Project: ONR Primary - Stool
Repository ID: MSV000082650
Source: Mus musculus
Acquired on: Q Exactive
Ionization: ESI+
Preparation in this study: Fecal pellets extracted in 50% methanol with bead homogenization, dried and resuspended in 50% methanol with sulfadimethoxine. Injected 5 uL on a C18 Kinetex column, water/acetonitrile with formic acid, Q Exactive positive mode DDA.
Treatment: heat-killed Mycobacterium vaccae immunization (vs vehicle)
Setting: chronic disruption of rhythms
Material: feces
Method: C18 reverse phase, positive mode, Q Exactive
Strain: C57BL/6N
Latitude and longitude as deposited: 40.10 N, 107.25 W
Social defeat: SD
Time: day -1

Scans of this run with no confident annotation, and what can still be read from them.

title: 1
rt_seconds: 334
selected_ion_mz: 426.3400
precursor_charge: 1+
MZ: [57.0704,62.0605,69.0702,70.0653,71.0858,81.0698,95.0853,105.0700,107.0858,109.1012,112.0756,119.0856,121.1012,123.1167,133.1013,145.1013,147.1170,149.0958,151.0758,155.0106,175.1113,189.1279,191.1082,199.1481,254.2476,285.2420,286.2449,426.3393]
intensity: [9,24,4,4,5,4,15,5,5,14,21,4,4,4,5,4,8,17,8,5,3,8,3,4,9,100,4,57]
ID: Fragments with one fitting formula: 151.0758 C9H11O2+, 147.1170 C11H15+, 112.0756 C6H10NO+, 109.1012 C8H13+, 95.0853 C7H11+, 71.0858 C5H11+, 62.0605 C2H8NO+, 57.0704 C4H9+. No confident formula. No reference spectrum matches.

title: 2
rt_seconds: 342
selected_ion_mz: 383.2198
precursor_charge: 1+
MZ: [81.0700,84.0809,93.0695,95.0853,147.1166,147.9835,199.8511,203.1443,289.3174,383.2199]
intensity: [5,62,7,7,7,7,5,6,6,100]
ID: Fragments with one fitting formula: 147.1166 C11H15+, 95.0853 C7H11+, 93.0695 C7H9+, 84.0809 C5H10N+, 81.0700 C6H9+. No confident formula. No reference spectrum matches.

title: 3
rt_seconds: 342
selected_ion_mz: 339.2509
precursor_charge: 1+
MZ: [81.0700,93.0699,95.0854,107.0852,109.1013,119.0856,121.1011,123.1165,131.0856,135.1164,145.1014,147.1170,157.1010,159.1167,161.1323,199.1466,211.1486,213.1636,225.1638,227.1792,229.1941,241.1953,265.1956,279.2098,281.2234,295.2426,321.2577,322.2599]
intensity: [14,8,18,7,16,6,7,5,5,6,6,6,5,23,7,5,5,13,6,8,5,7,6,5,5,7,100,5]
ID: Fragments with one fitting formula: 161.1323 C12H17+, 135.1164 C10H15+, 123.1165 C9H15+, 121.1011 C9H13+, 119.0856 C9H11+, 109.1013 C8H13+, 107.0852 C8H11+, 95.0854 C7H11+, 93.0699 C7H9+, 81.0700 C6H9+. No confident formula. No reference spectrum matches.

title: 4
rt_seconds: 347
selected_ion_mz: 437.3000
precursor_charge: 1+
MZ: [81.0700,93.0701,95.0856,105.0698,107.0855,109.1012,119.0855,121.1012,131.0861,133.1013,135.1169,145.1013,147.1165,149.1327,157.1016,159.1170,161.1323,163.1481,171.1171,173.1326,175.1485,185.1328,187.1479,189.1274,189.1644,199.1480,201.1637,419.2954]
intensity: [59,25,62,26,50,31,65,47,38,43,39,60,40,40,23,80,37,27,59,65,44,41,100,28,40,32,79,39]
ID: Fragments with one fitting formula: 173.1326 C13H17+, 171.1171 C13H15+, 163.1481 C12H19+, 161.1323 C12H17+, 159.1170 C12H15+, 157.1016 C12H13+, 149.1327 C11H17+, 147.1165 C11H15+, 145.1013 C11H13+, 135.1169 C10H15+, 133.1013 C10H13+, 131.0861 C10H11+, 121.1012 C9H13+, 119.0855 C9H11+, 109.1012 C8H13+, 107.0855 C8H11+, 105.0698 C8H9+, 95.0856 C7H11+, 93.0701 C7H9+, 81.0700 C6H9+. No confident formula. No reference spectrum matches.

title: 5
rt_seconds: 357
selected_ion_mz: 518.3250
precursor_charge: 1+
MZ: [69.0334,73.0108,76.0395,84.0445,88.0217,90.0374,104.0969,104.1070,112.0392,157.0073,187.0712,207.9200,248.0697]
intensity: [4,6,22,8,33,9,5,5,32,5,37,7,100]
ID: Fragments with one fitting formula: 112.0392 C5H6NO2+, 104.1070 C5H14NO+, 84.0445 C4H6NO+, 76.0395 C2H6NO2+. No confident formula. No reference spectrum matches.

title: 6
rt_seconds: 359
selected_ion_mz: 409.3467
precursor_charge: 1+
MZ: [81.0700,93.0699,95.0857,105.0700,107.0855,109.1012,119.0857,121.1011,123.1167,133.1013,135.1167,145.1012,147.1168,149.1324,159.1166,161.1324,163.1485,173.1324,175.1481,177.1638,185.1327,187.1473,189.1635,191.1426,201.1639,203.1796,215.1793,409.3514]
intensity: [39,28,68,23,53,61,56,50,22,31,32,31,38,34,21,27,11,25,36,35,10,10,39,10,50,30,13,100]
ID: Tentative formulas, best first: C29H45O+, score 0.90. Assuming C29H45O+: assigned ions: 215.1793 C16H23+, 203.1796 C15H23+, 201.1639 C15H21+, 191.1426 C13H19O+, 189.1635 C14H21+, 187.1473 C14H19+, 185.1327 C14H17+, 177.1638 C13H21+, 175.1481 C13H19+, 173.1324 C13H17+, 163.1485 C12H19+, 161.1324 C12H17+, 159.1166 C12H15+, 149.1324 C11H17+, 147.1168 C11H15+, 145.1012 C11H13+, 135.1167 C10H15+, 133.1013 C10H13+, 123.1167 C9H15+, 121.1011 C9H13+, 119.0857 C9H11+, 109.1012 C8H13+, 107.0855 C8H11+, 105.0700 C8H9+, 95.0857 C7H11+, 93.0699 C7H9+, 81.0700 C6H9+. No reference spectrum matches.

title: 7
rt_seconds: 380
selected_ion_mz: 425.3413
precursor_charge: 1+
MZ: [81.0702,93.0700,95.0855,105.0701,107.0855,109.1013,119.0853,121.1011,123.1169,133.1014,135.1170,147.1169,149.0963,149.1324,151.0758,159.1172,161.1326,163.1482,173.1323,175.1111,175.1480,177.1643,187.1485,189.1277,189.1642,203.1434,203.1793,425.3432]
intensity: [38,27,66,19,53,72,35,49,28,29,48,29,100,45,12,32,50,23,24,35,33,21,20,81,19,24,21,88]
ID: [M+H]+ of C29H44O2; a weak lead is alpha-Tocotrienol, CC(C)=CCCC(C)=CCCC(C)=CCCC1(C)CCc2c(C)c(O)c(C)c(C)c2O1 or something close to it. A better scan would help confirm this. (p = 0.50).
Fragment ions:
- 81.0702: C6H9+
- 93.0700: C7H9+
- 95.0855: C7H11+
- 105.0701: C8H9+
- 107.0855: C8H11+
- 109.1013: C8H13+
- 119.0853: C9H11+
- 121.1011: C9H13+
- 123.1169: C9H15+
- 133.1014: C10H13+
- 135.1170: C10H15+
- 147.1169: C11H15+
- 149.0963: C10H13O+
- 149.1324: C11H17+
- 151.0758: C9H11O2+
- 159.1172: C12H15+
- 161.1326: C12H17+
- 163.1482: C12H19+
- 173.1323: C13H17+
- 175.1111: C12H15O+
- 175.1480: C13H19+
- 177.1643: C13H21+
- 187.1485: C14H19+
- 189.1277: C13H17O+
- 189.1642: C14H21+
- 203.1434: C14H19O+
- 203.1793: C15H23+
- 425.3432: C29H45O2+ (precursor)
Candidates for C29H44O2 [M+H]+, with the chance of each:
- alpha-Tocotrienol, CC(C)=CCCC(C)=CCCC(C)=CCCC1(C)CCc2c(C)c(O)c(C)c(C)c2O1: 40%
- CC(=CCCC(C)=CCCC(C)=CCCC1(C)CCc2c(C)cc(C)c(C)c2O1)CO (in silico): 3%
- other: 57%

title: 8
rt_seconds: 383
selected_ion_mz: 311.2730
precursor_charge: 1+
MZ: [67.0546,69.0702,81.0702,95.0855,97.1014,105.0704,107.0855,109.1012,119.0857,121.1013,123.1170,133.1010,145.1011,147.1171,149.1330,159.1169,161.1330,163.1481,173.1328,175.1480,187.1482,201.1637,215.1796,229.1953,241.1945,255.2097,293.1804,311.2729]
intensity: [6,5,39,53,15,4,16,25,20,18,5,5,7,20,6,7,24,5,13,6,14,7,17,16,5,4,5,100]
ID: Ion formula probably C23H35+. A better scan would help confirm this. (p = 0.72).
Fragment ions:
- 67.0546: C5H7+
- 69.0702: C5H9+
- 81.0702: C6H9+
- 95.0855: C7H11+
- 97.1014: C7H13+
- 105.0704: C8H9+
- 107.0855: C8H11+
- 109.1012: C8H13+
- 119.0857: C9H11+
- 121.1013: C9H13+
- 123.1170: C9H15+
- 133.1010: C10H13+
- 145.1011: C11H13+
- 147.1171: C11H15+
- 149.1330: C11H17+
- 159.1169: C12H15+
- 161.1330: C12H17+
- 163.1481: C12H19+
- 173.1328: C13H17+
- 175.1480: C13H19+
- 187.1482: C14H19+
- 201.1637: C15H21+
- 215.1796: C16H23+ (C7H12 lost)
- 229.1953: C17H25+ (C6H10 lost)
- 241.1945: C18H25+ (C5H10 lost)
- 311.2729: C23H35+ (precursor)
